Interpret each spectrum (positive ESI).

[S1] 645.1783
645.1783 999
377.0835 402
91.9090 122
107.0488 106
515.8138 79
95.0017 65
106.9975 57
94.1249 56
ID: Ion formula probably C29H34NaO15+. (p = 0.74). RT = 2.0 min.
Structure candidates for C29H34O15 [M+Na]+, most likely first: COc1cc(COCC2(O)COC(OC3C(Oc4cc5oc(=O)ccc5cc4OC)OC(CO)C(O)C3O)C2O)ccc1O: 0.14 | something else: 0.86

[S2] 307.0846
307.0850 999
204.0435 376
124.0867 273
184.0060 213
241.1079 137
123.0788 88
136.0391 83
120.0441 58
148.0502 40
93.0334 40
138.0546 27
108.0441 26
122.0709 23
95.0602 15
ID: Likely Cc1cc(C)nc(NS(=O)(=O)c2ccc(NC=O)cc2)n1 (C13H14N4O3S, [M+H]+). (p = 0.73). RT = 2.0 min.
Structure candidates for C13H14N4O3S [M+H]+, most likely first: Cc1cc(C)nc(NS(=O)(=O)c2ccc(NC=O)cc2)n1: 0.73 | something else: 0.27

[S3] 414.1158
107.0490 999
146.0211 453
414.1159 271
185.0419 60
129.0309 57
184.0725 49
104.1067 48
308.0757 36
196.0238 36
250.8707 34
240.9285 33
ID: Ion formula probably C19H21NNaO8+. Another ion of the same compound would help confirm this. (p = 0.65). RT = 2.2 min

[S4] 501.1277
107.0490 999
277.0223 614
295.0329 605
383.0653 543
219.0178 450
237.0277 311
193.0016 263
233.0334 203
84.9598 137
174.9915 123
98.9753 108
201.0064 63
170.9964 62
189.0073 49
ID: Reads as metal adduct ion. (p = 0.53). RT = 1.9 min

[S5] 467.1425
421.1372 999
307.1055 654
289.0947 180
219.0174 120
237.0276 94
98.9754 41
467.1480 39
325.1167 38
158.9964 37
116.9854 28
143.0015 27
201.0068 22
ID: Reads as metal adduct ion. (p = 0.72). RT = 2.0 min

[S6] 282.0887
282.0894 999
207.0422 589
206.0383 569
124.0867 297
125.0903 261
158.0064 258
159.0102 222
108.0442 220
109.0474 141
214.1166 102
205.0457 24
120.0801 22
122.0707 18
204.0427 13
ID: By mass alone: 124.0867 C6H10N3+, 108.0442 C6H6NO+. RT = 2.0 min

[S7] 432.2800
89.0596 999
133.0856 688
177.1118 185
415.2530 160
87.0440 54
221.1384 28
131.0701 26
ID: Likely Nonaethylene glycol, OCCOCCOCCOCCOCCOCCOCCOCCOCCO (C18H38O10, [M+NH4]+). (p = 0.88). RT = 2.1 min.
Structure candidates for C18H38O10 [M+NH4]+, most likely first: Nonaethylene glycol, OCCOCCOCCOCCOCCOCCOCCOCCOCCO: 0.88 | something else: 0.12

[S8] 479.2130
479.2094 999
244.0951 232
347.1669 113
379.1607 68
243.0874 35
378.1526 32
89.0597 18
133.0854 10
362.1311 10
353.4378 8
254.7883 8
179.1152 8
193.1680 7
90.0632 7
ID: Ranked ion formulas (unconfirmed): C22H31N4O8+, score 0.14. By mass alone: 89.0597 C4H9O2+. RT = 2.2 min

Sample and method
Organism: Cucumis melo and Bacillus subtilis
Mass spectrometer: Q Exactive
Preparation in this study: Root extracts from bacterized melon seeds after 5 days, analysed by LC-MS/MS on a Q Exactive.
Material: seed root
Setting: root position: extremo
Strain: FZB42
Genotype: bmyA fen double knockout
Time: 5 days
Data set: Bacterized roots 3
Tags: bacterial interactions
